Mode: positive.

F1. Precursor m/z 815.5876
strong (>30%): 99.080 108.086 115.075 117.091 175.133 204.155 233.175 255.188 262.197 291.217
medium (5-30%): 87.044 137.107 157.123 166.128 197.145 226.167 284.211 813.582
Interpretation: Low-mass fragments fit 137.107 C8H13N2+, 117.091 C6H13O2+, 87.044 C4H7O2+. No formula scored well. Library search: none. RT = 8.4 min

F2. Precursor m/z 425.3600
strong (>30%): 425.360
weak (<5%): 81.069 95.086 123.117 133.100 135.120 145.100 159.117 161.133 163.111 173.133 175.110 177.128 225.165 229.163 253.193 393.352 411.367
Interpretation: Composition C24H50NaO4+; not identified further. This ion alone may not settle the call. RT = 8.4 min

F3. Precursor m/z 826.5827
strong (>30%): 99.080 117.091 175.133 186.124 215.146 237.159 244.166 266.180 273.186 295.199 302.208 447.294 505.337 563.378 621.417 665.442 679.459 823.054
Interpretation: Low-mass fragments fit 117.091 C6H13O2+, 99.080 C6H11O+. No formula scored well. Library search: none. RT = 8.4 min

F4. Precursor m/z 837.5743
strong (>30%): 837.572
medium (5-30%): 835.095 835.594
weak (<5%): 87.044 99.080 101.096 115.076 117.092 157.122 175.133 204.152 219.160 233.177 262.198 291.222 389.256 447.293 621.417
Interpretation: Low-mass fragments fit 117.092 C6H13O2+, 101.096 C6H13O+, 99.080 C6H11O+, 87.044 C4H7O2+. No formula scored well. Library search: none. RT = 8.4 min

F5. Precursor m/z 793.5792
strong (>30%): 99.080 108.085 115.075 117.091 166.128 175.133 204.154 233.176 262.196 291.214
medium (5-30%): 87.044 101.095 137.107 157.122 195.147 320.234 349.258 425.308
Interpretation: Low-mass fragments fit 157.122 C9H17O2+, 117.091 C6H13O2+, 115.075 C6H11O2+, 99.080 C6H11O+, 87.044 C4H7O2+. No formula scored well. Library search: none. RT = 8.5 min

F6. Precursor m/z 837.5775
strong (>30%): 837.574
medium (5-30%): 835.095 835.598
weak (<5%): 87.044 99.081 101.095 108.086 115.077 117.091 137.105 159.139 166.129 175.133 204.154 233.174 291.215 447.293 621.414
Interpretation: Low-mass fragments fit 117.091 C6H13O2+, 99.081 C6H11O+, 87.044 C4H7O2+. No formula scored well. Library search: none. RT = 8.4 min

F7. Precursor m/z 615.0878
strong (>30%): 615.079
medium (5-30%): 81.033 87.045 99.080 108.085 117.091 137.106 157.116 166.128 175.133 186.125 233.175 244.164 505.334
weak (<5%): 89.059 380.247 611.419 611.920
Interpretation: Low-mass fragments fit 117.091 C6H13O2+, 99.080 C6H11O+, 89.059 C4H9O2+. No formula scored well. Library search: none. RT = 8.5 min

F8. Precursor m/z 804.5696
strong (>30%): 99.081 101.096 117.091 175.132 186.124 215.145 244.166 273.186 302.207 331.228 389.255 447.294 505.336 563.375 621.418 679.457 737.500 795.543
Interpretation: Low-mass fragments fit 117.091 C6H13O2+, 101.096 C6H13O+, 99.081 C6H11O+. No formula scored well. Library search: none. RT = 8.5 min

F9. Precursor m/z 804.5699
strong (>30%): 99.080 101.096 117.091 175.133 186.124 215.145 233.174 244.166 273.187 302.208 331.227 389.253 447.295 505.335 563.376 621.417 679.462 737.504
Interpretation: Low-mass fragments fit 117.091 C6H13O2+, 101.096 C6H13O+. No formula scored well. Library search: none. RT = 8.5 min

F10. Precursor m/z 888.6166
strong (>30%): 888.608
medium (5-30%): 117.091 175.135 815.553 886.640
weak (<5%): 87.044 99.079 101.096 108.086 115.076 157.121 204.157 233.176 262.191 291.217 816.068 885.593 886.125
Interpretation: Low-mass fragments fit 117.091 C6H13O2+, 115.076 C6H11O2+, 101.096 C6H13O+, 87.044 C4H7O2+. No formula scored well. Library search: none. RT = 8.5 min

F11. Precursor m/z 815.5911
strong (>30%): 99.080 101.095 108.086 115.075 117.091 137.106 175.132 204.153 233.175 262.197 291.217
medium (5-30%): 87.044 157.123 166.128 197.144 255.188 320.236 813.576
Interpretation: Low-mass fragments fit 157.123 C9H17O2+, 117.091 C6H13O2+, 99.080 C6H11O+, 87.044 C4H7O2+. No formula scored well. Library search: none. RT = 8.4 min

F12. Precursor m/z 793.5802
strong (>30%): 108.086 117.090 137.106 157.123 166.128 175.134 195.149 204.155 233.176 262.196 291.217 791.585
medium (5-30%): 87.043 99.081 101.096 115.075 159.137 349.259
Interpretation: Low-mass fragments fit 157.123 C9H17O2+, 101.096 C6H13O+, 99.081 C6H11O+, 87.043 C4H7O2+. No formula scored well. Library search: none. RT = 8.4 min

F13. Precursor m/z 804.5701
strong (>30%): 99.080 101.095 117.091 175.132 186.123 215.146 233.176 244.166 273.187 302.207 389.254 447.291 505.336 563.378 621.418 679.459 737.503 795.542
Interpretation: Low-mass fragments fit 117.091 C6H13O2+, 99.080 C6H11O+. No formula scored well. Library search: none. RT = 8.4 min

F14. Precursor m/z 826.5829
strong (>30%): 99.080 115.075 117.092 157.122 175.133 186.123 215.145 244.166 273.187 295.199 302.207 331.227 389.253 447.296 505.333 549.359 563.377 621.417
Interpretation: Low-mass fragments fit 157.122 C9H17O2+, 115.075 C6H11O2+. No formula scored well. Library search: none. RT = 8.4 min

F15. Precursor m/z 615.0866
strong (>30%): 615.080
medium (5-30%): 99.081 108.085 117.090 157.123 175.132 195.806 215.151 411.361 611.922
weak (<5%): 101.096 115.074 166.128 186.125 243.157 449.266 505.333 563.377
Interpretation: Low-mass fragments fit 157.123 C9H17O2+, 101.096 C6H13O+, 99.081 C6H11O+. No formula scored well. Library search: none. RT = 8.5 min
